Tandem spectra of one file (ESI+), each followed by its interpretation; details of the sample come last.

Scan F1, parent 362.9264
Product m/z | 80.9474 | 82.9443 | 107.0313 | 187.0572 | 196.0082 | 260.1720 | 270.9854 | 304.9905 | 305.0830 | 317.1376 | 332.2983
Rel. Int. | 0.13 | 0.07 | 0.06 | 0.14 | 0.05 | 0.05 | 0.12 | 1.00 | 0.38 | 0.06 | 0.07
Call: Reads as inorganic or metal-containing ion. This scan alone may not settle the call. Confidence 0.78. Retention 0.6 min.

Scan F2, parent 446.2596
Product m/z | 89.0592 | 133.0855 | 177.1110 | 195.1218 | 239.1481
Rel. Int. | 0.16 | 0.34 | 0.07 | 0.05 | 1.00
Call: Ranked ion formulas (unconfirmed): C18H40NO11+ (score 0.41, explains 59%). Small ions: 133.0855 C6H13O3+, 89.0592 C4H9O2+. Possible markers: 133.0855 (polyethylene glycol unit), 89.0592 (polyethylene glycol unit). Retention 0.7 min.

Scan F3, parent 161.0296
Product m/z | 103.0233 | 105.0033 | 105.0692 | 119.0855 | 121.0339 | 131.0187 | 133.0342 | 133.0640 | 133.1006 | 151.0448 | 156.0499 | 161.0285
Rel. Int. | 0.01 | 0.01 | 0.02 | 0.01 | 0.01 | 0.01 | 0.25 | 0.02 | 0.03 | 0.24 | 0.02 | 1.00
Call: Likely magnesium adduct ion: MgC4H9O5+. This scan alone may not settle the call. Confidence 0.92. Retention 0.8 min.

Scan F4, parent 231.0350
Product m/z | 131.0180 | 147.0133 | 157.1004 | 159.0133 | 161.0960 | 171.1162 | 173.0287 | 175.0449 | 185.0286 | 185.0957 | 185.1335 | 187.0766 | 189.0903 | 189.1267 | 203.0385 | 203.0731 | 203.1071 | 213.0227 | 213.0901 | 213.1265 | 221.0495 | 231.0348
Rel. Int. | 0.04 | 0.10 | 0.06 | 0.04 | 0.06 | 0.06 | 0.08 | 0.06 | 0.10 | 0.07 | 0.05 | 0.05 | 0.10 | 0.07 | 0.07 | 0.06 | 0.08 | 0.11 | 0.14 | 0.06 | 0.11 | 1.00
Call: Precursor loses CO to 203.0385, CH2O2 to 185.0286. Retention 0.8 min.

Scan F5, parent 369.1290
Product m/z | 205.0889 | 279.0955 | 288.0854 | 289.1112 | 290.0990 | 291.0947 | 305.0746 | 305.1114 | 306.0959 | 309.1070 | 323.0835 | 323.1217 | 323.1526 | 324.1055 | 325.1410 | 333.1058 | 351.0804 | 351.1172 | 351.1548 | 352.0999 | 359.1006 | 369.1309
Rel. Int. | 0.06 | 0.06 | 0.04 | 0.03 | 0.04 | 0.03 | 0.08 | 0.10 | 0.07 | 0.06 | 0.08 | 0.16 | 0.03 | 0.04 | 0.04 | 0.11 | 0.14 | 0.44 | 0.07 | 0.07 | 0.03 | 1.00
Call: Precursor loses H2O to 351.1172, 2 H2O to 333.1058, CH2O2 to 323.1217, CH2O2 + H2O to 305.1114. Retention 1.1 min.

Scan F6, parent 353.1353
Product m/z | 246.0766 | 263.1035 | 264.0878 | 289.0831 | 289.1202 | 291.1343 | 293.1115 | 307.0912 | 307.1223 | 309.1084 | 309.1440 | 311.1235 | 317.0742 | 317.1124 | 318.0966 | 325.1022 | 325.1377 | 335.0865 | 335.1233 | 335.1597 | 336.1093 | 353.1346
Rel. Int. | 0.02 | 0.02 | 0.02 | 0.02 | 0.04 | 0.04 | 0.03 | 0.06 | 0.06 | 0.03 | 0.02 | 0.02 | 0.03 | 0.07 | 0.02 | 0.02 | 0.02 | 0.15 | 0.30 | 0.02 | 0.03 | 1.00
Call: Ion formula probably C16H21N2O7+. Confidence 0.85. Retention 1.2 min.
Peak assignments: 293.1115 C14H17N2O5+; 307.0912 C14H15N2O6+; 309.1440 C15H21N2O5+; 311.1235 C14H19N2O6+; 317.1124 C16H17N2O5+; 318.0966 C16H16NO6+; 325.1022 C14H17N2O7+; 325.1377 C15H21N2O6+; 335.1233 C16H19N2O6+; 353.1346 precursor

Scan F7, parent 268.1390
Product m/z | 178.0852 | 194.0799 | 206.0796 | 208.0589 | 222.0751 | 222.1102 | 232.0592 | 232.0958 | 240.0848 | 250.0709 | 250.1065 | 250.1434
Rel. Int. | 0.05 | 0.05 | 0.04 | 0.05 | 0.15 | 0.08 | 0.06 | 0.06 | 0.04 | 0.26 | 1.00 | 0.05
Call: Ion formula probably C10H22NO7+. This ion alone may not settle the call. Retention 1.5 min.

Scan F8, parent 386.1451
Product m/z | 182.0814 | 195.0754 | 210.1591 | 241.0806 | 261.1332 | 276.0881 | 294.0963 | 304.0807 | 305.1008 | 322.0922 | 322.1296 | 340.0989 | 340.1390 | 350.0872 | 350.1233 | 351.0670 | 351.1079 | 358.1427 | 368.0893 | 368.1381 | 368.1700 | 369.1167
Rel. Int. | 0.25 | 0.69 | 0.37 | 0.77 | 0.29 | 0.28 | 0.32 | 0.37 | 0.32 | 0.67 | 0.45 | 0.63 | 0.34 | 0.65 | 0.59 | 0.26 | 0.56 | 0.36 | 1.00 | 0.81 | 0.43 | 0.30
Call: Precursor loses NH3 to 369.1167, H2O + NH3 to 351.1079, 2 H2O to 350.1233, CH2O2 to 340.1390. Retention 1.7 min.

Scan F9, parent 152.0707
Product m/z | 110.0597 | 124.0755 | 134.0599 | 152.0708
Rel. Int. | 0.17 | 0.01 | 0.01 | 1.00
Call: [M+H]+ of C8H9NO2, probably Acetaminophen, CC(=O)Nc1ccc(O)cc1. Confidence 0.89. Retention 1.9 min.
Peak assignments: 110.0597 C6H8NO+; 152.0708 precursor
Candidates for C8H9NO2 [M+H]+, with the chance of each: Acetaminophen, CC(=O)Nc1ccc(O)cc1, p=0.89; none of these, p=0.11

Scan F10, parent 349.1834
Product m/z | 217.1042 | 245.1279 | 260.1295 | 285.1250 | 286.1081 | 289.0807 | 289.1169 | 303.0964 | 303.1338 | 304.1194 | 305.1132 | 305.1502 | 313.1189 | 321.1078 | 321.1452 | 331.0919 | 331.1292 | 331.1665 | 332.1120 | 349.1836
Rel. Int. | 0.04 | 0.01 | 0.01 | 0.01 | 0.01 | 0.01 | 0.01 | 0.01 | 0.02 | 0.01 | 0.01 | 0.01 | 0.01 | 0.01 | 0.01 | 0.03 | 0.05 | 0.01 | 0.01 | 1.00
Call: Ion formula probably C14H30NaO8+. Retention 1.9 min.

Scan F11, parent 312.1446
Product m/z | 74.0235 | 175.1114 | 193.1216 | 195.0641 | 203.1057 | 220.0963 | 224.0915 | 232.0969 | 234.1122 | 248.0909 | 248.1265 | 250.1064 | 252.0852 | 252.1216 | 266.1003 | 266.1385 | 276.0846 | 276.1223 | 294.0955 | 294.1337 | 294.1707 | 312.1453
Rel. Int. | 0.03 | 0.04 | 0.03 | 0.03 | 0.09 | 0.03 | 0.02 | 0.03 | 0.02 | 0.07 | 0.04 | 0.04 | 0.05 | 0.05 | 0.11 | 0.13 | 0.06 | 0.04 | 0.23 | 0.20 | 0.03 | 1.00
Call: Precursor loses H2O to 294.1337, 2 H2O to 276.1223, CH2O2 to 266.1385. Small ions: 74.0235 C2H4NO2+. Retention 2.0 min.

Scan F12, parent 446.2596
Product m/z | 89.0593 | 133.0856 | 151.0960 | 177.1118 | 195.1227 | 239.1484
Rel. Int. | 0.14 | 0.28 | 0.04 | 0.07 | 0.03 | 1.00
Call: Ranked ion formulas (unconfirmed): C18H40NO11+ (score 0.65, explains 85%). The first would be C18H36O11 as [M+NH4]+. Assuming C18H40NO11+: assigned ions: 239.1484 C10H23O6+, 177.1118 C8H17O4+, 151.0960 C6H15O4+, 133.0856 C6H13O3+, 89.0593 C4H9O2+. Retention 2.1 min.

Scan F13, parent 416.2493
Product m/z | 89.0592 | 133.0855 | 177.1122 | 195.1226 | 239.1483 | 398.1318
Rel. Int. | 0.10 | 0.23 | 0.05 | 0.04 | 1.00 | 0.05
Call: C17H38NO10+; most likely C17H34O10 as [M+NH4]+. No structure assigned. Confidence 0.73. Retention 2.3 min.
Peak assignments: 89.0592 C4H9O2+; 133.0855 C6H13O3+; 177.1122 C8H17O4+; 239.1483 C10H23O6+

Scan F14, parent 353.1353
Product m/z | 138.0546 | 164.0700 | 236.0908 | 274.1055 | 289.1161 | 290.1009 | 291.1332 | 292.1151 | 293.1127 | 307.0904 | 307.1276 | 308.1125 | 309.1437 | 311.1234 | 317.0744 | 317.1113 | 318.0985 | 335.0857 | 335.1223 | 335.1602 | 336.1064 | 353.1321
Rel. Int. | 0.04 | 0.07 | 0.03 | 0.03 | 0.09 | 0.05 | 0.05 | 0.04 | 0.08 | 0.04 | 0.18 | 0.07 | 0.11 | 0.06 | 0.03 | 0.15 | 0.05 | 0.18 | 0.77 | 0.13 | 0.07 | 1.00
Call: Ranked ion formulas (unconfirmed): C16H21N2O7+ (score 0.43, explains 69%). Precursor loses CO2 to 309.1437. Small ions: 138.0546 C7H8NO2+. Retention 2.4 min.

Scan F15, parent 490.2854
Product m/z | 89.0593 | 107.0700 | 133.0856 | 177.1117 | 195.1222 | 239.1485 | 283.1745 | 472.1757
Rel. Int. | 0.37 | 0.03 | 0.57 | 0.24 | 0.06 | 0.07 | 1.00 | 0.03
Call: Ion formula probably C20H44NO12+. The call may need more than this one scan. Confidence 0.70. Retention 2.4 min.
Peak assignments: 89.0593 C4H9O2+; 133.0856 C6H13O3+; 177.1117 C8H17O4+; 195.1222 C8H19O5+; 239.1485 C10H23O6+; 283.1745 C12H27O7+

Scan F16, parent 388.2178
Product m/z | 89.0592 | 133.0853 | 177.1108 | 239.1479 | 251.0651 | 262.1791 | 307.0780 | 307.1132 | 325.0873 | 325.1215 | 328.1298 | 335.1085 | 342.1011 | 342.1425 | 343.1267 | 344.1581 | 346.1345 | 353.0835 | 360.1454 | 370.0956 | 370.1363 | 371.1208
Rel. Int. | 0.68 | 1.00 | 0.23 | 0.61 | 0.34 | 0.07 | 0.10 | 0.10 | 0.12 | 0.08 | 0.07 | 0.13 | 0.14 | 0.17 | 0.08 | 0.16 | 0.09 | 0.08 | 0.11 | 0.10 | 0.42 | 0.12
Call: C15H34NO10+; most likely C15H30O10 as [M+NH4]+. No structure assigned. This scan alone may not settle the call. Confidence 0.90. Retention 2.5 min.
Peak assignments: 89.0592 C4H9O2+; 133.0853 C6H13O3+; 177.1108 C8H17O4+; 239.1479 C10H23O6+
Candidates for C15H30O10 [M+NH4]+, with the chance of each: OCCOCCOCCOCCOCCOC1OCC(O)C(O)C1O (in silico), p=0.15; OCCOCCOCCOCCOCCOC1OC(CO)C(O)C1O (in silico), p=0.03; none of these, p=0.82

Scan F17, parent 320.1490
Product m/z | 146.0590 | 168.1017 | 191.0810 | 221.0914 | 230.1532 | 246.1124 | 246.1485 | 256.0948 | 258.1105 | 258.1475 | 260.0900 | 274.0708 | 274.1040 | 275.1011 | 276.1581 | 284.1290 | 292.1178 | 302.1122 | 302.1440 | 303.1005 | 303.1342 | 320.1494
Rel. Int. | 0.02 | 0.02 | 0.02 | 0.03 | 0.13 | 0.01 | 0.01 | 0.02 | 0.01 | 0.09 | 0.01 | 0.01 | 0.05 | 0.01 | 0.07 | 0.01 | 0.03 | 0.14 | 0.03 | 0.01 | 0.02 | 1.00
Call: The ion is C17H22NO5+. Confidence 0.98. Retention 2.5 min.
Peak assignments: 146.0590 C9H8NO+; 168.1017 C9H14NO2+; 230.1532 C15H20NO+; 246.1124 C14H16NO3+; 246.1485 C15H20NO2+; 258.1475 C16H20NO2+; 260.0900 C14H14NO4+; 276.1581 C16H22NO3+; 292.1178 C15H18NO5+; 320.1494 precursor

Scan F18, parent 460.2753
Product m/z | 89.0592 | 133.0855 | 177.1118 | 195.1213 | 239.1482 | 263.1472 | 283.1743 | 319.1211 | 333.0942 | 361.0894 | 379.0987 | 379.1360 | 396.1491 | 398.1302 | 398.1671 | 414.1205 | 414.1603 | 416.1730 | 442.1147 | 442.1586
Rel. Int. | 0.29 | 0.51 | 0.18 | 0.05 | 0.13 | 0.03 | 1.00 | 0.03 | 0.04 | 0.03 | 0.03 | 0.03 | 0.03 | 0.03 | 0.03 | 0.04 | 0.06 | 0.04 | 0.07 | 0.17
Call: Ion formula probably C19H42NO11+. Confidence 0.66. Retention 2.8 min.
Peak assignments: 89.0592 C4H9O2+; 133.0855 C6H13O3+; 177.1118 C8H17O4+; 195.1213 C8H19O5+; 239.1482 C10H23O6+; 283.1743 C12H27O7+
Candidates for C19H38O11 [M+NH4]+, with the chance of each: O=C(O)CCOCCOCCOCCOCCOCCOCCOCCOCCO, p=0.12; OCCOCCOCCOCCOCCOCCOC1CC(CO)C(O)C(O)C1O (in silico), p=0.05; none of these, p=0.83

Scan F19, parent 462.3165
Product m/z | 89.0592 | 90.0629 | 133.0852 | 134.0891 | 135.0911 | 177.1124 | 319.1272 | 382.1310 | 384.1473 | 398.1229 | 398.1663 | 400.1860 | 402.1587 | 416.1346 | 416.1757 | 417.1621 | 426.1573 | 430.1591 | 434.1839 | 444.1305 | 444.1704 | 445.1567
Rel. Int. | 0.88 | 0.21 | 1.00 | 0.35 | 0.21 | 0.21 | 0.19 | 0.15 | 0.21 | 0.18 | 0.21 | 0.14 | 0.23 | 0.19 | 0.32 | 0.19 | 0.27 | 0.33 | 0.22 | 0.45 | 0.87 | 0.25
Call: Small ions: 135.0911 C8H11N2+, 133.0852 C6H13O3+, 89.0592 C4H9O2+. Possible markers: 133.0852 (polyethylene glycol unit), 89.0592 (polyethylene glycol unit). Retention 3.5 min.

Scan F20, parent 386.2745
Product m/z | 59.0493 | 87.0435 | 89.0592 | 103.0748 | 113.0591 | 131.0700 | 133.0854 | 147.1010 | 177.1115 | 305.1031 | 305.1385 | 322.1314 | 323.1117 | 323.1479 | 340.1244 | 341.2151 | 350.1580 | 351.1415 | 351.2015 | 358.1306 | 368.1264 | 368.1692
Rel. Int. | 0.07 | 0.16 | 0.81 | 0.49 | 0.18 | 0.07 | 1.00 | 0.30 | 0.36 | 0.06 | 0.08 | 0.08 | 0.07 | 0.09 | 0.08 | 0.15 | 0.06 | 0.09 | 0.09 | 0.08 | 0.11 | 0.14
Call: Ion formula probably C17H40NO8+. Confidence 0.51. Retention 3.6 min.
Peak assignments: 59.0493 C3H7O+; 87.0435 C4H7O2+; 89.0592 C4H9O2+; 103.0748 C5H11O2+; 113.0591 C6H9O2+; 131.0700 C6H11O3+; 133.0854 C6H13O3+; 147.1010 C7H15O3+; 177.1115 C8H17O4+; 341.2151 C15H33O8+

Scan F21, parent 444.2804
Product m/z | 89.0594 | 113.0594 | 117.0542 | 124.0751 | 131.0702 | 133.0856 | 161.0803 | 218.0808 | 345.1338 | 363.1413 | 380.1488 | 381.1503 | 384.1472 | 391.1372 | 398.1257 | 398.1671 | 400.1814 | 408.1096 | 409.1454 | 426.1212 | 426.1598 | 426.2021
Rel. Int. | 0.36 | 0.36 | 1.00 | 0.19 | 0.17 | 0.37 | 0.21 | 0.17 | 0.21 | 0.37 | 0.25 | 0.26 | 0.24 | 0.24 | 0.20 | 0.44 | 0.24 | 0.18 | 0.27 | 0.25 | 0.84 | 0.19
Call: The ion is C19H42NO10+. This scan alone may not settle the call. Retention 3.9 min.

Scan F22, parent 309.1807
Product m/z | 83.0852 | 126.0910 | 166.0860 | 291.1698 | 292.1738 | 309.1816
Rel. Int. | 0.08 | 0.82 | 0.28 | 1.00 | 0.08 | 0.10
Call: The ion is C16H25N2O4+. This scan alone may not settle the call. Confidence 0.94. Retention 4.3 min.
Peak assignments: 83.0852 C6H11+; 126.0910 C7H12NO+; 166.0860 C9H12NO2+; 291.1698 C16H23N2O3+; 309.1816 precursor

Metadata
Source given for the study: environmental samples
Instrument: LTQ Orbitrap Elite
Preparation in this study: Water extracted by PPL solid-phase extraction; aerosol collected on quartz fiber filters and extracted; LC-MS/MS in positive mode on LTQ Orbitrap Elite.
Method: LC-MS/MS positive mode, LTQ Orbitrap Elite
Setting: surf zone
Extract: PPL solid-phase extraction
Material: seawater or river water
Site: Border Field
Latitude and longitude as deposited: 32.54 N, 117.13 W
Dataset: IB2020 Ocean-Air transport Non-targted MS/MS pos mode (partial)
